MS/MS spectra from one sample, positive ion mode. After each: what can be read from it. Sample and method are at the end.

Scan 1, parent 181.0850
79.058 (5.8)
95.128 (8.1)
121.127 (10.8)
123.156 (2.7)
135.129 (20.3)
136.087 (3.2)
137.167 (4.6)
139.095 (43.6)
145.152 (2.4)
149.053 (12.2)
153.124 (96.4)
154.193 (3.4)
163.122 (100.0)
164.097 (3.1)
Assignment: Ion formula probably C10H13O3+. This scan alone may not settle the call. Much of the strong signal is not assigned to this ion. Eluted at 679 s.

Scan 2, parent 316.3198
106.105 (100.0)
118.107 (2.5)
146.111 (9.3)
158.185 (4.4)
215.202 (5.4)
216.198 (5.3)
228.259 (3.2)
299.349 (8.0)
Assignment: Ion formula probably C19H42NO2+. This scan alone may not settle the call. Much of the strong signal is not assigned to this ion. Eluted at 680 s.

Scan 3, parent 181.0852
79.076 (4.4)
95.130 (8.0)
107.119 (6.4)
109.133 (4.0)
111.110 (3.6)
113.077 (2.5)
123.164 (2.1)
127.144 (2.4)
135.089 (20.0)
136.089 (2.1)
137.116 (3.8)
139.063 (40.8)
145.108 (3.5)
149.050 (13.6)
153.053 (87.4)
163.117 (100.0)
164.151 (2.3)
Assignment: Ion formula probably C10H13O3+. This scan alone may not settle the call. Much of the strong signal is not assigned to this ion. Eluted at 680 s.

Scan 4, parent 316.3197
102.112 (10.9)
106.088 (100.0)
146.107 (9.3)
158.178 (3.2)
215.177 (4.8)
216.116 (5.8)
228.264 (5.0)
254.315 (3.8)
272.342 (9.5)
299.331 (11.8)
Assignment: Ion formula probably C19H42NO2+. This scan alone may not settle the call. Estimated probability 0.68. Eluted at 681 s.

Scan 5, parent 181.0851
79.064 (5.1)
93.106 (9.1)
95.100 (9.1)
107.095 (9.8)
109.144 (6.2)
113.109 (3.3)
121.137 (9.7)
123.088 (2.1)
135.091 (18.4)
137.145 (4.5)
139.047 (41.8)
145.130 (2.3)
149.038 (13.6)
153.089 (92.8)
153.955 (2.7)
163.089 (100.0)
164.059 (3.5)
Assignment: Ion formula probably C10H13O3+. This scan alone may not settle the call. Much of the strong signal is not assigned to this ion. Eluted at 681 s.

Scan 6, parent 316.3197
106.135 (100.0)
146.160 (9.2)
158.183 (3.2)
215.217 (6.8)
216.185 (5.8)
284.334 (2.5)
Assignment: Ion formula probably C19H42NO2+. This scan alone may not settle the call. Much of the strong signal is not assigned to this ion. Eluted at 682 s.

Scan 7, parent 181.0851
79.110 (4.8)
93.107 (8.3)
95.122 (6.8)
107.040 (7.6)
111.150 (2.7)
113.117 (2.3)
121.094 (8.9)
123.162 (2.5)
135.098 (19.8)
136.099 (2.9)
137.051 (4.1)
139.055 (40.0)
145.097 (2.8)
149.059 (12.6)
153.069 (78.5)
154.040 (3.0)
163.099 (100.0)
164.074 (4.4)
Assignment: Ion formula probably C10H13O3+. This scan alone may not settle the call. Much of the strong signal is not assigned to this ion. Eluted at 682 s.

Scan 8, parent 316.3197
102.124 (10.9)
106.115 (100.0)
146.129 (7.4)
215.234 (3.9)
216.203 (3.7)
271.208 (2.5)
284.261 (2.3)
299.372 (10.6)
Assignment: Ion formula probably C19H42NO2+. This scan alone may not settle the call. Much of the strong signal is not assigned to this ion. Eluted at 682 s.

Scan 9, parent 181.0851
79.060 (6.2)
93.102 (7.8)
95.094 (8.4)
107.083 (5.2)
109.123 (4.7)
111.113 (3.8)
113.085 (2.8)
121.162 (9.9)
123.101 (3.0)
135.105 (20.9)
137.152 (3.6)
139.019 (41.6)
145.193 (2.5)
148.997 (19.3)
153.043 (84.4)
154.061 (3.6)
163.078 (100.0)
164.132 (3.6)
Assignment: Ion formula probably C10H13O3+. This scan alone may not settle the call. Much of the strong signal is not assigned to this ion. Eluted at 683 s.

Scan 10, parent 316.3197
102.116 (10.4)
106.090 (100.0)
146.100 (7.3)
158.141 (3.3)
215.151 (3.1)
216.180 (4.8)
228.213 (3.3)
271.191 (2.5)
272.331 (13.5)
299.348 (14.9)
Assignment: Ion formula probably C19H42NO2+. This scan alone may not settle the call. Much of the strong signal is not assigned to this ion. Eluted at 683 s.

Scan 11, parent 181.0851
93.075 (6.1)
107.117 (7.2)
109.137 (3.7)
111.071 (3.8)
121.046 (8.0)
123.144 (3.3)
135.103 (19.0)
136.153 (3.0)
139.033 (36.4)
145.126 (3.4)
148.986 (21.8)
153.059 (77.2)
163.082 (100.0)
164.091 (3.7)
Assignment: Ion formula probably C10H13O3+. This scan alone may not settle the call. Much of the strong signal is not assigned to this ion. Eluted at 684 s.

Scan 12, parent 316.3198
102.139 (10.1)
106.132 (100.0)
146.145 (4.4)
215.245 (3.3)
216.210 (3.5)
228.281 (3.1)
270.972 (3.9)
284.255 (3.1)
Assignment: Ion formula probably C19H42NO2+. This scan alone may not settle the call. Much of the strong signal is not assigned to this ion. Eluted at 684 s.

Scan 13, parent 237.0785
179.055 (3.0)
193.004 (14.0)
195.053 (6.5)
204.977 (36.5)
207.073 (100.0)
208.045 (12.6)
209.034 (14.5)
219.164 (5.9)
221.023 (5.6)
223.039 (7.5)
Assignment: Reads as siloxane background ion. This scan alone may not settle the call. Estimated probability 0.93. Eluted at 685 s.

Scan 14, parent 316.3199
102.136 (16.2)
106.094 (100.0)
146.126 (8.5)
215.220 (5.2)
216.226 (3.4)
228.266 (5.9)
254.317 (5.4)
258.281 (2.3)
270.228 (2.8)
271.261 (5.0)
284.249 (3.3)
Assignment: Ion formula probably C19H42NO2+. This scan alone may not settle the call. Much of the strong signal is not assigned to this ion. Eluted at 685 s.

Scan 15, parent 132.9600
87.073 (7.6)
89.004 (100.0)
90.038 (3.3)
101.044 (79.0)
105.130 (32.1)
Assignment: Reads as inorganic or metal-containing ion. This scan alone may not settle the call. Estimated probability 0.78. Eluted at 685 s.

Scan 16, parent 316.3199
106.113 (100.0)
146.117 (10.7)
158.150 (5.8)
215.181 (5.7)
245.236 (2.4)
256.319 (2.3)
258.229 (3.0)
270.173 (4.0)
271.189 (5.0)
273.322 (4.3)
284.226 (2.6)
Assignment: Ion formula probably C19H42NO2+. This scan alone may not settle the call. Much of the strong signal is not assigned to this ion. Eluted at 686 s.

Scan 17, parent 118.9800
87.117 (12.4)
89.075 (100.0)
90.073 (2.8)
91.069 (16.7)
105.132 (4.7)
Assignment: Reads as inorganic or metal-containing ion. This scan alone may not settle the call. Estimated probability 0.78. Eluted at 686 s.

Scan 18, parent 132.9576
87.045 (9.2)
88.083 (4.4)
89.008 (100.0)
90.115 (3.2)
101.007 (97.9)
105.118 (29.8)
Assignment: Reads as inorganic or metal-containing ion. This scan alone may not settle the call. Estimated probability 0.77. Eluted at 686 s.

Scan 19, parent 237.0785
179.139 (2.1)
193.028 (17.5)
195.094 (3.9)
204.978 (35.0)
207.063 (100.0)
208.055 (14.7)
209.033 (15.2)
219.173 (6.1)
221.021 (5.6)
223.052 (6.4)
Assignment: Reads as siloxane background ion. This scan alone may not settle the call. Estimated probability 0.93. Eluted at 687 s.

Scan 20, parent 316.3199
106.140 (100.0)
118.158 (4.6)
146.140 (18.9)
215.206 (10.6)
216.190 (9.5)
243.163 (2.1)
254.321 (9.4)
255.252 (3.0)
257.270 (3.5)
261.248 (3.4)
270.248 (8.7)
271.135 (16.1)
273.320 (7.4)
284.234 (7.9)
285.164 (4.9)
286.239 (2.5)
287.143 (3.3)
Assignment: Ion formula probably C19H42NO2+. This scan alone may not settle the call. Much of the strong signal is not assigned to this ion. Eluted at 687 s.

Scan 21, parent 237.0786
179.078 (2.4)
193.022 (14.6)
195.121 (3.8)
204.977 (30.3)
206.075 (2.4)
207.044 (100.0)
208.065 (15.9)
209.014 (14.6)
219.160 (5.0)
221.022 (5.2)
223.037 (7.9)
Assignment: Reads as siloxane background ion. This scan alone may not settle the call. Estimated probability 0.93. Eluted at 688 s.

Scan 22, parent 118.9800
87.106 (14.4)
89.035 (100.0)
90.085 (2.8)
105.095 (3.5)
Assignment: Reads as inorganic or metal-containing ion. This scan alone may not settle the call. Estimated probability 0.78. Eluted at 688 s.

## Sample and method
Organism or sample type: Homo sapiens
Instrument: LTQ Orbitrap Velos (Thermo Scientific)
Material: maternal plasma
Data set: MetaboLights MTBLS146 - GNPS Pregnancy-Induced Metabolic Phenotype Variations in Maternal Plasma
